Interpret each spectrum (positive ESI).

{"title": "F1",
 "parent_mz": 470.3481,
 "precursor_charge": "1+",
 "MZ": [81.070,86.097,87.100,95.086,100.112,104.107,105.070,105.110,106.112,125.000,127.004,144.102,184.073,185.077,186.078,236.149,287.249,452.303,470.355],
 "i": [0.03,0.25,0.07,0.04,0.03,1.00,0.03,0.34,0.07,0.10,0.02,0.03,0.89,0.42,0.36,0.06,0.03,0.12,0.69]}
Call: Fragments with one fitting formula: 104.107 C5H14NO+, 86.097 C5H12N+. Commonly read as 104.107 (choline), though other structures fit. Eluted at 569 s.

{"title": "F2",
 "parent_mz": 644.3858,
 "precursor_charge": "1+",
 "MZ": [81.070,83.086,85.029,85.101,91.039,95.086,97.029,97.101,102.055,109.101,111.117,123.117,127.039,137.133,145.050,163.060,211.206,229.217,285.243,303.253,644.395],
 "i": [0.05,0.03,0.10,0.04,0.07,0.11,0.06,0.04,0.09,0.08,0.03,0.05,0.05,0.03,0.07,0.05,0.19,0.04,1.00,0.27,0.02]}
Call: Tentative composition C29H58NO14+. Eluted at 566 s.
Fragment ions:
81.070 = C6H9+
85.029 = C4H5O2+
85.101 = C6H13+
91.039 = C3H7O3+
95.086 = C7H11+
97.029 = C5H5O2+
97.101 = C7H13+
109.101 = C8H13+
123.117 = C9H15+
127.039 = C6H7O3+
145.050 = C6H9O4+
163.060 = C6H11O5+
211.206 = C14H27O+
229.217 = C14H29O2+
285.243 = C17H33O3+
303.253 = C17H35O4+

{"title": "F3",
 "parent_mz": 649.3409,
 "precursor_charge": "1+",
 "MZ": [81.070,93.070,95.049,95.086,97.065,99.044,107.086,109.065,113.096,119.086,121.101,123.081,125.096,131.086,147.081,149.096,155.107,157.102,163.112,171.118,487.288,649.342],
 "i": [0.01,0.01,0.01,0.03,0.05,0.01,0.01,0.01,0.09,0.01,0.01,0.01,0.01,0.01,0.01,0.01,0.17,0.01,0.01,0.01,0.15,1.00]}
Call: Tentative composition C29H54NaO14+. Eluted at 565 s.
Fragment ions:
81.070 = C6H9+
93.070 = C7H9+
95.049 = C6H7O+
95.086 = C7H11+
97.065 = C6H9O+
99.044 = C5H7O2+
107.086 = C8H11+
109.065 = C7H9O+
113.096 = C7H13O+
119.086 = C9H11+
121.101 = C9H13+
123.081 = C8H11O+
125.096 = C8H13O+
131.086 = C10H11+
147.081 = C10H11O+
149.096 = C10H13O+
155.107 = C9H15O2+
157.102 = C12H13+
163.112 = C11H15O+
171.118 = C13H15+
487.288 = C23H44NaO9+ (loss of C6H10O5)
649.342 = C29H54NaO14+ precursor

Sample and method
Source given for the study: Ocean Environmental Samples
Instrument: Q Exactive
Study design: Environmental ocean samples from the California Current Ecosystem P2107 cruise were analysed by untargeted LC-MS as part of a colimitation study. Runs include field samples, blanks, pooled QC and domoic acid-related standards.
Sample: method: Q Exactive
Project: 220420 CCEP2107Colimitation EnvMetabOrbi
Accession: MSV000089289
